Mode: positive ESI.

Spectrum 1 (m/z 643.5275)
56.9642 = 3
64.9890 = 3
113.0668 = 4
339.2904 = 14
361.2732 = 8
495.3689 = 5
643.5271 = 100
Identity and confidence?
Ion formula probably C39H72NaO5+. RT = 38.8 min CE 30.
Annotated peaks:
643.5271 = C39H72NaO5+ precursor
361.2732 = C21H38NaO3+
339.2904 = C21H39O3+

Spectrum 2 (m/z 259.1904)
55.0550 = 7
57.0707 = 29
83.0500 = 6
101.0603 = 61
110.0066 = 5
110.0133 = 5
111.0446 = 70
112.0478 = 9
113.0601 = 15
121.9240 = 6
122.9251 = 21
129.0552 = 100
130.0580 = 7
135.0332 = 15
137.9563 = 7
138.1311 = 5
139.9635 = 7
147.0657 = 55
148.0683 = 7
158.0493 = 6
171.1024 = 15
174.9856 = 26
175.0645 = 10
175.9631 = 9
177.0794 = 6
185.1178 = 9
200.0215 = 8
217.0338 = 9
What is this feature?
Tentatively dibutyladipate, CCCCOC(=O)CCCCC(=O)OCCCC (C14H26O4, [M+H]+). Estimated probability 0.54. RT = 38.9 min CE 30.
Annotated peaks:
185.1178 = C10H17O3+ loss of C4H10O
171.1024 = C9H15O3+ loss of C5H12O
147.0657 = C6H11O4+ loss of C8H16
129.0552 = C6H9O3+ loss of C8H18O
113.0601 = C6H9O2+ loss of C8H18O2
111.0446 = C6H7O2+ loss of C8H20O2
101.0603 = C5H9O2+ loss of C9H18O2
83.0500 = C5H7O+ loss of C9H20O3
57.0707 = C4H9+
55.0550 = C4H7+
Chance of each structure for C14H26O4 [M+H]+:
dibutyladipate, CCCCOC(=O)CCCCC(=O)OCCCC (54%)
Diisobutyl adipate, CC(C)COC(=O)CCCCC(=O)OCC(C)C (19%)
not listed (27%)

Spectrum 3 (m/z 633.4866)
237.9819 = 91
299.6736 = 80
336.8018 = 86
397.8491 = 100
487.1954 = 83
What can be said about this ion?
Ion formula probably C37H70KO5+. Another ion of the same compound would help confirm this. Much of the strong signal is not assigned to this ion. RT = 38.9 min CE 30.

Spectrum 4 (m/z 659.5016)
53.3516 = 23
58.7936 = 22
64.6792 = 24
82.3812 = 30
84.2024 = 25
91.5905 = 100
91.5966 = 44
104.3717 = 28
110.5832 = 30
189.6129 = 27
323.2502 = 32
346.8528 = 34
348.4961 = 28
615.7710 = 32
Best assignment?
The ion is C39H72KO5+. Another ion of the same compound would help confirm this. Much of the strong signal is not assigned to this ion. RT = 38.8 min CE 30.

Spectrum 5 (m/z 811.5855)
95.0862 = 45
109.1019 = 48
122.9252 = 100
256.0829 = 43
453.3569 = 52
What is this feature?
The ion is C48H84KO7+. Another ion of the same compound would help confirm this. RT = 38.9 min CE 30.

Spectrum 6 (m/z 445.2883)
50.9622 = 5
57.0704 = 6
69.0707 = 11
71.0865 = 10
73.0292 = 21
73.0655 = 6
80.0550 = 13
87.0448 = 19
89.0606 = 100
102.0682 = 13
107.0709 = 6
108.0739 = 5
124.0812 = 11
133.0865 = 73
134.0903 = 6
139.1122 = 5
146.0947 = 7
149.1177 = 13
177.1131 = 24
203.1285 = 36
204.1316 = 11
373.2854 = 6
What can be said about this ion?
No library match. No formula scored well. RT = 38.8 min CE 30.

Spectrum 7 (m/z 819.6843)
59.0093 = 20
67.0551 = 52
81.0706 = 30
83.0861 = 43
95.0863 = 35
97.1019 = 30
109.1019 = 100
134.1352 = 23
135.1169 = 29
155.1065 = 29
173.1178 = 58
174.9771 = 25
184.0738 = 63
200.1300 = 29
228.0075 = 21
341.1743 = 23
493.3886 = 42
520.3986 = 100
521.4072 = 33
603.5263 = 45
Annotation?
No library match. No formula scored well. RT = 38.7 min CE 30.

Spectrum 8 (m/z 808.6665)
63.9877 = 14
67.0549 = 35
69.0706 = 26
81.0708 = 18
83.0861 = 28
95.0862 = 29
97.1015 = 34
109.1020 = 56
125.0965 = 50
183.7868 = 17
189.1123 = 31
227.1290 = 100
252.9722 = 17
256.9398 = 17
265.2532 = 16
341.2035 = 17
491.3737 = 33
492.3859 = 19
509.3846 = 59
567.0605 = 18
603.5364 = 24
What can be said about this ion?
Ion formula probably C48H90NO8+. RT = 39.0 min CE 30.
Annotated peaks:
603.5364 = C39H71O4+
509.3846 = C30H53O6+
491.3737 = C30H51O5+
265.2532 = C18H33O+
227.1290 = C12H19O4+
189.1123 = C9H17O4+
125.0965 = C8H13O+
109.1020 = C8H13+
97.1015 = C7H13+
95.0862 = C7H11+
83.0861 = C6H11+
81.0708 = C6H9+
69.0706 = C5H9+
67.0549 = C5H7+

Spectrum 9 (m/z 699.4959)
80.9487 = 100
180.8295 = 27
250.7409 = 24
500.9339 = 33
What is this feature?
The ion is C41H72KO6+. Another ion of the same compound would help confirm this. Much of the strong signal is not assigned to this ion. RT = 38.9 min CE 30.

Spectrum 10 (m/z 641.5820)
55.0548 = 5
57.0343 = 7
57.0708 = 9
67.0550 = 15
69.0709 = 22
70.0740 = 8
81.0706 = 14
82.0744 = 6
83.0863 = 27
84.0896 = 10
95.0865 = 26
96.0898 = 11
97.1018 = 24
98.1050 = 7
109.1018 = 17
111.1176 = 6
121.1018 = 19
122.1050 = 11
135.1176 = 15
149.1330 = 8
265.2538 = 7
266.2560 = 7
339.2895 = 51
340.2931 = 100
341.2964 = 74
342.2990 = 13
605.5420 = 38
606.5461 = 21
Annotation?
Ion formula probably C38H77N2O5+. Another ion of the same compound would help confirm this. Estimated probability 0.65. RT = 39.0 min CE 30.
Annotated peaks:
606.5461 = C38H72NO4+ loss of H2O + NH3
341.2964 = C23H37N2+
339.2895 = C21H39O3+
265.2538 = C18H33O+
149.1330 = C11H17+
135.1176 = C10H15+
121.1018 = C9H13+
111.1176 = C8H15+
109.1018 = C8H13+
97.1018 = C7H13+
95.0865 = C7H11+
83.0863 = C6H11+
81.0706 = C6H9+
69.0709 = C5H9+
67.0550 = C5H7+
57.0708 = C4H9+
57.0343 = C3H5O+
55.0548 = C4H7+

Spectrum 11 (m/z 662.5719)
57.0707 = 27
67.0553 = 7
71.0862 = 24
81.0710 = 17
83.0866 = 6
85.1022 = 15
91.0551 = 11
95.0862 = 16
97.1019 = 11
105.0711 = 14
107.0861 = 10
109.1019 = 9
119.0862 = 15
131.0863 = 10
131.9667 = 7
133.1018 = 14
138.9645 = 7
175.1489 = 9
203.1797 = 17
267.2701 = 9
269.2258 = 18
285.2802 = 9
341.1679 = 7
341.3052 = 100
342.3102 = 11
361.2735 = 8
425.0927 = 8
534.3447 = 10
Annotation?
Ion formula probably C41H76NO5+. RT = 39.0 min CE 30.
Annotated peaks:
341.3052 = C21H41O3+
285.2802 = C18H37O2+
203.1797 = C15H23+
175.1489 = C13H19+
133.1018 = C10H13+
131.0863 = C10H11+
119.0862 = C9H11+
109.1019 = C8H13+
107.0861 = C8H11+
105.0711 = C8H9+
97.1019 = C7H13+
95.0862 = C7H11+
91.0551 = C7H7+
85.1022 = C6H13+
83.0866 = C6H11+
81.0710 = C6H9+
71.0862 = C5H11+
67.0553 = C5H7+
57.0707 = C4H9+

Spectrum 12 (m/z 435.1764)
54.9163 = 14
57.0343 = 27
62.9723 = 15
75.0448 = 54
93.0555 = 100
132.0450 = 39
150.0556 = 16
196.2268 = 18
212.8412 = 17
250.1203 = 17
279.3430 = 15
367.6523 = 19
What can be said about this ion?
Ion formula probably C21H27N2O8+. Another ion of the same compound would help confirm this. Estimated probability 0.81. RT = 38.9 min CE 30.
Annotated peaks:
250.1203 = C14H18O4+•
150.0556 = C8H8NO2+
132.0450 = C8H6NO+
93.0555 = C3H9O3+
75.0448 = C3H7O2+
57.0343 = C3H5O+

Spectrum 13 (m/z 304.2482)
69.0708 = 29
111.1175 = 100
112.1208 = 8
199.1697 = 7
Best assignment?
[M+NH4]+ of C16H30O4, probably 2,2,4-Trimethyl-1,3-pentadienol diisobutyrate, CC(C)C(=O)OCC(C)(C)C(OC(=O)C(C)C)C(C)C. Class: Carboxylic acids and derivatives. Estimated probability 0.87. RT = 38.8 min CE 30.
Annotated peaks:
199.1697 = C12H23O2+ loss of C4H11NO2
111.1175 = C8H15+ loss of C8H19NO4
69.0708 = C5H9+
Chance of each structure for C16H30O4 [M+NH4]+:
2,2,4-Trimethyl-1,3-pentadienol diisobutyrate, CC(C)C(=O)OCC(C)(C)C(OC(=O)C(C)C)C(C)C (87%)
(3-butanoyloxy-2,2,4-trimethylpentyl) butanoate, CCCC(=O)OCC(C)(C)C(OC(=O)CCC)C(C)C (4%)
not listed (9%)

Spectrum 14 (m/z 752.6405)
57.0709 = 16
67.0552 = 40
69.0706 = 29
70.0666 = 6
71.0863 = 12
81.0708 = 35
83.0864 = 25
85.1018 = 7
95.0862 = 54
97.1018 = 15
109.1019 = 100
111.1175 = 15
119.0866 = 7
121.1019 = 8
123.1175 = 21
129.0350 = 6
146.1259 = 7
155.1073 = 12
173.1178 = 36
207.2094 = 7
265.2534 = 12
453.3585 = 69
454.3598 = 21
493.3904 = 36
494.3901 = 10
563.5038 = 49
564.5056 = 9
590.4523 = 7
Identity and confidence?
Ion formula probably C45H86NO7+. RT = 38.9 min CE 30.
Annotated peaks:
563.5038 = C36H67O4+ loss of C9H19NO3
493.3904 = C30H53O5+
453.3585 = C27H49O5+
265.2534 = C18H33O+
173.1178 = C9H17O3+
155.1073 = C9H15O2+
123.1175 = C9H15+
121.1019 = C9H13+
119.0866 = C9H11+
111.1175 = C8H15+
109.1019 = C8H13+
97.1018 = C7H13+
95.0862 = C7H11+
85.1018 = C6H13+
83.0864 = C6H11+
81.0708 = C6H9+
71.0863 = C5H11+
69.0706 = C5H9+
67.0552 = C5H7+
57.0709 = C4H9+

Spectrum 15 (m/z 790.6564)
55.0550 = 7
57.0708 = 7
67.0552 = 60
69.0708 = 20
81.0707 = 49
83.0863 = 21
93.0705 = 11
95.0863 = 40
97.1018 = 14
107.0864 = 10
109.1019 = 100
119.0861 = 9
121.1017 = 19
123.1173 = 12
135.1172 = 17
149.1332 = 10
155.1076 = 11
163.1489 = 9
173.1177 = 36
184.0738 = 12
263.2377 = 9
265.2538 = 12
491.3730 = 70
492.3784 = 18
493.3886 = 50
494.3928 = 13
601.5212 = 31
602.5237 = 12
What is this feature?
C48H88NO7+; most likely C48H84O7 as [M+NH4]+. No structure assigned. Estimated probability 0.96. RT = 38.8 min CE 30.
Annotated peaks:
601.5212 = C39H69O4+ loss of C9H19NO3
265.2538 = C18H33O+
263.2377 = C18H31O+
184.0738 = C9H12O4+•
173.1177 = C9H17O3+
163.1489 = C12H19+
155.1076 = C9H15O2+
149.1332 = C11H17+
135.1172 = C10H15+
123.1173 = C9H15+
121.1017 = C9H13+
119.0861 = C9H11+
109.1019 = C8H13+
107.0864 = C8H11+
97.1018 = C7H13+
95.0863 = C7H11+
93.0705 = C7H9+
83.0863 = C6H11+
81.0707 = C6H9+
69.0708 = C5H9+
67.0552 = C5H7+
57.0708 = C4H9+
55.0550 = C4H7+

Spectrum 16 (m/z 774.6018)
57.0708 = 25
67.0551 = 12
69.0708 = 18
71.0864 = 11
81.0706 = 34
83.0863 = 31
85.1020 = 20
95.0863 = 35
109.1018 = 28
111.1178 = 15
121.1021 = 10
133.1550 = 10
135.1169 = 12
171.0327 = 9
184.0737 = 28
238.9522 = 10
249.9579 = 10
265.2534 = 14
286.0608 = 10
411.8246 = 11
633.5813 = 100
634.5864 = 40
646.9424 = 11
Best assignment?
The ion is C43H85NO8P+. Class: Glycerophospholipids. Estimated probability 0.90. RT = 39.0 min CE 30.
Annotated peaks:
286.0608 = C12H15O6P+•
265.2534 = C18H33O+
184.0737 = C5H15NO4P+
135.1169 = C10H15+
121.1021 = C9H13+
111.1178 = C8H15+
109.1018 = C8H13+
95.0863 = C7H11+
85.1020 = C6H13+
83.0863 = C6H11+
81.0706 = C6H9+
71.0864 = C5H11+
69.0708 = C5H9+
67.0551 = C5H7+
57.0708 = C4H9+

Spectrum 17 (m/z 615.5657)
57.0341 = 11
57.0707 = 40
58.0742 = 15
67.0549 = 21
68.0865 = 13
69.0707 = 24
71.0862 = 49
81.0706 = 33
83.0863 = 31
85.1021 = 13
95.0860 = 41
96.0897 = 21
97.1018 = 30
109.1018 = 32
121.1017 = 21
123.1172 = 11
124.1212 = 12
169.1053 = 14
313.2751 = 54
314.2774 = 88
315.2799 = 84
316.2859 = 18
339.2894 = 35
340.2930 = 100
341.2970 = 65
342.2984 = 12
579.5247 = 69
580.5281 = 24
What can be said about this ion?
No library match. No formula scored well. RT = 38.7 min CE 30.

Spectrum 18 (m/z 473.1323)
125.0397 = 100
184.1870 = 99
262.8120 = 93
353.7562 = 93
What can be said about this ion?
The ion is C21H26KN2O8+. Another ion of the same compound would help confirm this. Much of the strong signal is not assigned to this ion. RT = 38.8 min CE 30.

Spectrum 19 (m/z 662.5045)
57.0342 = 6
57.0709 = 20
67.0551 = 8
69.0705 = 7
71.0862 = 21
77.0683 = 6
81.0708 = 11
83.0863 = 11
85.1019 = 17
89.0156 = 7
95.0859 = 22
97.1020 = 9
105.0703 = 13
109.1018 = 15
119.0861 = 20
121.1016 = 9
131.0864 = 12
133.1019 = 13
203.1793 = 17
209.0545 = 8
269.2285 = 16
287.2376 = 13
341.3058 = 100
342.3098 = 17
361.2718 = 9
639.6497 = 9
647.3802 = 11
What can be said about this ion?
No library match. No formula scored well. The spectrum may be mixed. RT = 39.0 min CE 30.

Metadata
Species named by the depositors: Reticulitermes speratus
Acquired on: Q Exactive
Run details: isolate: WMC_MT552; organism: Reticulitermes speratus; tissue: Worker midgut content
Repository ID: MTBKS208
